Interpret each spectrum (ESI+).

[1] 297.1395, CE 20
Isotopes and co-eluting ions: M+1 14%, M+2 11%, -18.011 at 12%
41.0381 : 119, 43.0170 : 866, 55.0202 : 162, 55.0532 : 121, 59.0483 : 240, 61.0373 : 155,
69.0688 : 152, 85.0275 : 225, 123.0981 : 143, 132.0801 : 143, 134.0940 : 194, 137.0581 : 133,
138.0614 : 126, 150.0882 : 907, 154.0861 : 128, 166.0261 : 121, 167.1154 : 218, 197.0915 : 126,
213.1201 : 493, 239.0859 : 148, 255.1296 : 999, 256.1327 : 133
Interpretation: Neutral losses: C2H2O to 255.1296. C14H21N2O5+; most likely C14H20N2O5 as [M+H]+. No structure assigned. A better scan would help confirm this. tR 7.5 min.

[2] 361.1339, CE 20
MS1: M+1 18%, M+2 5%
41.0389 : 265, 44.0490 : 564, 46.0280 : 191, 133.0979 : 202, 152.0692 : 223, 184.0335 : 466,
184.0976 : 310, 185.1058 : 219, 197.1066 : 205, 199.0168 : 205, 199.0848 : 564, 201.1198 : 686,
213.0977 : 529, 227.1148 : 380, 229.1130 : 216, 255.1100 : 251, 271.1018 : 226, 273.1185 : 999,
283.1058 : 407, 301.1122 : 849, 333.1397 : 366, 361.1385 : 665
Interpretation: Neutral losses: CO to 333.1397, C2H4O2 to 301.1122, C6H10O5 to 199.0848, C6H8O6 to 185.1058. Small ions: 44.0490 C2H6N+, 41.0389 C3H5+. tR 7.5 min.

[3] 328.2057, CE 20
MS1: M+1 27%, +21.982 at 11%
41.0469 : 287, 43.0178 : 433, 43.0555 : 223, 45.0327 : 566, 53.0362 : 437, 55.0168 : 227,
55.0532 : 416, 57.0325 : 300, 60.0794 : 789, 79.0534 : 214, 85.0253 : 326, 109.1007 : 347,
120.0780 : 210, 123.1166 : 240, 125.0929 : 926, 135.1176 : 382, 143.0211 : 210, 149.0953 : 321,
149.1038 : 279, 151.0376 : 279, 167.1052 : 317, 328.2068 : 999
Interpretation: Best ion formula, uncertain: C17H30NO5+. A better scan would help confirm this. tR 7.5 min.

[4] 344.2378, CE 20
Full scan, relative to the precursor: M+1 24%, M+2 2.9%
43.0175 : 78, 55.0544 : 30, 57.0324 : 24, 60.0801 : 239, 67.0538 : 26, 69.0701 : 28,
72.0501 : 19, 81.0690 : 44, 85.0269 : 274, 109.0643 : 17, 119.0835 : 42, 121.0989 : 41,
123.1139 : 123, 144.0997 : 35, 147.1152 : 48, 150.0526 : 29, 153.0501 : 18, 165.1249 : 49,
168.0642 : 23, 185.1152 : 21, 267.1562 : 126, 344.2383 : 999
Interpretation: A weak lead: CAR 11:1;O, C18H33NO5, [M+H]+. tR 7.5 min.

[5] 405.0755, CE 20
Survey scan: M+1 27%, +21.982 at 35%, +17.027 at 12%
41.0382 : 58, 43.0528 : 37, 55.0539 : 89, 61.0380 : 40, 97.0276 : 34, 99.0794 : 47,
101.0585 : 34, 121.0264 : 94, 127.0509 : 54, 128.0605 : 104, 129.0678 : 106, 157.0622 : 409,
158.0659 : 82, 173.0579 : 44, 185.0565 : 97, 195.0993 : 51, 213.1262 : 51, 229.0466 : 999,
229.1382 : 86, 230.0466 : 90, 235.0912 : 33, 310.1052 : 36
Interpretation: Neutral losses: C6H8O6 to 229.0466. C19H17O10+; most likely C19H16O10 as [M+H]+. No structure assigned. A better scan would help confirm this. tR 7.5 min.
Ranked candidates for C19H16O10 [M+H]+: 9% O=C(O)C1OC(Oc2ccc3c(c2)oc(=O)c2cc(O)ccc23)C(O)C(O)C1O; 7% O=C(O)C1OC(Oc2ccc3c(c2)oc(=O)c2ccc(O)cc23)C(O)C(O)C1O; 7% O=C(O)C1OC(Oc2ccc3c(=O)oc4cc(O)ccc4c3c2)C(O)C(O)C1O; 4% urolithin A 8-O-glucuronide, O=C(O)C1OC(Oc2ccc3c(c2)c(=O)oc2cc(O)ccc23)C(O)C(O)C1O; 73% none of these

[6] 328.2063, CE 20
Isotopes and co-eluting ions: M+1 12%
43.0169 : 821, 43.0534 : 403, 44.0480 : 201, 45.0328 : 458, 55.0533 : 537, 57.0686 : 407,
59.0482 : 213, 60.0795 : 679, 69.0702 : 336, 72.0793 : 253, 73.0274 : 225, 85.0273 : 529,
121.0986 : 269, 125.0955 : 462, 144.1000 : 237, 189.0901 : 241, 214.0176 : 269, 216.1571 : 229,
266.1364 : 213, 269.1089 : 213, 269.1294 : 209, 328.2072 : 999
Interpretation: Best ion formula, uncertain: C17H30NO5+. A better scan would help confirm this. tR 7.5 min.

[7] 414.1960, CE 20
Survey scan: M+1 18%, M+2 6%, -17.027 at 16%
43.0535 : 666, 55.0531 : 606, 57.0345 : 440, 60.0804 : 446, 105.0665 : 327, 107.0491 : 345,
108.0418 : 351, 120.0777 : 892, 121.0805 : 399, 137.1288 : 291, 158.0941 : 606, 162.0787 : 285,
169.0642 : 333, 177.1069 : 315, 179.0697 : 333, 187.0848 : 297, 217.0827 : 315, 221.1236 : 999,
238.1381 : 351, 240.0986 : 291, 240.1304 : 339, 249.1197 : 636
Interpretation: Small ions: 60.0804 C3H10N+, 57.0345 C3H5O+, 55.0531 C4H7+, 43.0535 C3H7+. tR 7.5 min.

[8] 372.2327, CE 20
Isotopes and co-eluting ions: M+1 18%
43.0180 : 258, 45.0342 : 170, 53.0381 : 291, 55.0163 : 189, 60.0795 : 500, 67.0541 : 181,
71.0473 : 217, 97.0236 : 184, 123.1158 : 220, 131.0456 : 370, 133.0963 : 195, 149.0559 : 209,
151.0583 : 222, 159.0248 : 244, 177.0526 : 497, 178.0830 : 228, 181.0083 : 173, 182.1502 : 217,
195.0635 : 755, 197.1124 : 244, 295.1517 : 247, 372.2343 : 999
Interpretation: Small ions: 60.0795 C3H10N+, 55.0163 C3H3O+, 45.0342 C2H5O+, 43.0180 C2H3O+. tR 7.5 min.

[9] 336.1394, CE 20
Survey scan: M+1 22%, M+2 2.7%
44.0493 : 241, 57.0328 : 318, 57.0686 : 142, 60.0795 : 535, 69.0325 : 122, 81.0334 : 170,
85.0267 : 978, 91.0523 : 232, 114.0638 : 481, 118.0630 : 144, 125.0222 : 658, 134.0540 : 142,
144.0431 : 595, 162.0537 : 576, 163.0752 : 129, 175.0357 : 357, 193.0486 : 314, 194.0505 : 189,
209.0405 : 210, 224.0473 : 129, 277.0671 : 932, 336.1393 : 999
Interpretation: Neutral losses: C3H9N to 277.0671. Best ion formula, uncertain: C17H22NO6+. A better scan would help confirm this. tR 7.5 min.

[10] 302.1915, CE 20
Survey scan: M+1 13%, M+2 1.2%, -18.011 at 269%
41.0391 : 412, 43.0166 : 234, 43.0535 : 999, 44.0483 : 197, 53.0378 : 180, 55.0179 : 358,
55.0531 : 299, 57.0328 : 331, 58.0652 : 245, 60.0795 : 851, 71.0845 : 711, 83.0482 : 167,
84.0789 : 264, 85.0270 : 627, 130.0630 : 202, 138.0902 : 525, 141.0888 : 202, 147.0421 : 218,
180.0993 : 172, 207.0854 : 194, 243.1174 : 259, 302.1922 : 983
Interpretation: Neutral losses: C3H9N to 243.1174. A weak lead: CAR 8:1;O, C15H27NO5, [M+H]+. A better scan would help confirm this. tR 7.5 min.

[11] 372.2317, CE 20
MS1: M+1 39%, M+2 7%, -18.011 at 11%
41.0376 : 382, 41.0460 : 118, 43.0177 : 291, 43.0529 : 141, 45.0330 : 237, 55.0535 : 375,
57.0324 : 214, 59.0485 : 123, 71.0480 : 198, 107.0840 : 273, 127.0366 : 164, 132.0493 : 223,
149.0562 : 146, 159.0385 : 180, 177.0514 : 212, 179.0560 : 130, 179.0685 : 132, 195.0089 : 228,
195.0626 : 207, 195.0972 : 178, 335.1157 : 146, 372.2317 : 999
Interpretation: Small ions: 57.0324 C3H5O+, 55.0535 C4H7+, 45.0330 C2H5O+, 43.0177 C2H3O+, 41.0376 C3H5+. tR 7.5 min.

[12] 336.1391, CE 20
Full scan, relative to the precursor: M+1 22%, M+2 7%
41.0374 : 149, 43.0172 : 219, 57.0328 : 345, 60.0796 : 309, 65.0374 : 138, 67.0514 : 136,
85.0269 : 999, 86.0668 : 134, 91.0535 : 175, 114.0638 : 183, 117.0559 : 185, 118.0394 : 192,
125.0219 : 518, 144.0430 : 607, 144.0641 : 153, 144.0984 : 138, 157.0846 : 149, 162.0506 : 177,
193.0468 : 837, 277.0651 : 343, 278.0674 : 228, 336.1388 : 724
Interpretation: Neutral losses: C3H9N to 277.0651. Best ion formula, uncertain: C17H22NO6+. A better scan would help confirm this. tR 7.5 min.

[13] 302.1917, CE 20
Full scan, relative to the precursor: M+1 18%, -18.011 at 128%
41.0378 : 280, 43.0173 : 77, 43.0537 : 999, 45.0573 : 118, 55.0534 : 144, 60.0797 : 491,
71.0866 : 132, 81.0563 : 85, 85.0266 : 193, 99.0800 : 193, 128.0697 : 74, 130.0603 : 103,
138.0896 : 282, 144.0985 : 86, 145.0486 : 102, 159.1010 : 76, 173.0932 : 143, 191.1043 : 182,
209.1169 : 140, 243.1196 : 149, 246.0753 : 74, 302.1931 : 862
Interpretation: Neutral losses: C3H9N to 243.1196. A weak lead: CAR 8:1;O, C15H27NO5, [M+H]+. A better scan would help confirm this. tR 7.5 min.

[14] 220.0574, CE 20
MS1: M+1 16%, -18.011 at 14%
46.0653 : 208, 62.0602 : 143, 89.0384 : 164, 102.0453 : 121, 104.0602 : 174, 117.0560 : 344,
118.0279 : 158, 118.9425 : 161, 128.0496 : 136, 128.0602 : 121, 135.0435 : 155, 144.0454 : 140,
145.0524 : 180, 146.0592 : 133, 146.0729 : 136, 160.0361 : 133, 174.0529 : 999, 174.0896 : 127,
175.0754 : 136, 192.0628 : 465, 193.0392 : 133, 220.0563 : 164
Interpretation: Neutral losses: CO to 192.0628, CH2O2 to 174.0529, C2H4O2 to 160.0361, C2H2O3 to 146.0592. Composition C11H10NO4+; not identified further. A better scan would help confirm this. tR 7.5 min.

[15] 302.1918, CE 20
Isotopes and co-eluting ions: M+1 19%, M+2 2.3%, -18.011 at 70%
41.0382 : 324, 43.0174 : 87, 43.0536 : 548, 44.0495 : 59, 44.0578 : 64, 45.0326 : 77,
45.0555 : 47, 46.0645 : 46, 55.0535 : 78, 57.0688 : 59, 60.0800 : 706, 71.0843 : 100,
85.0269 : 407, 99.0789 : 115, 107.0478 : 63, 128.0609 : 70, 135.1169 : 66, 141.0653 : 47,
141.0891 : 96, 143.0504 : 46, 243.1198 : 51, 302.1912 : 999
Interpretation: Fragments: 85.0269 C4H5O2+, 60.0800 C3H10N+, 43.0536 C3H7+, 41.0382 C3H5+. Likely the lipid CAR 8:1;O (C15H27NO5, [M+H]+). tR 7.5 min.

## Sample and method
Organism: Homo sapiens
Instrument: Bruker TIMS tof MS
Material: urine
Extract: untreated raw urine
Sample: factor: Metabolite peak Area; chromatography: Reversed phase; Bruker Intensity Solo 1.8 C18-2 (2.1 × 100 mm 1.8 μm 90 Å)
Title: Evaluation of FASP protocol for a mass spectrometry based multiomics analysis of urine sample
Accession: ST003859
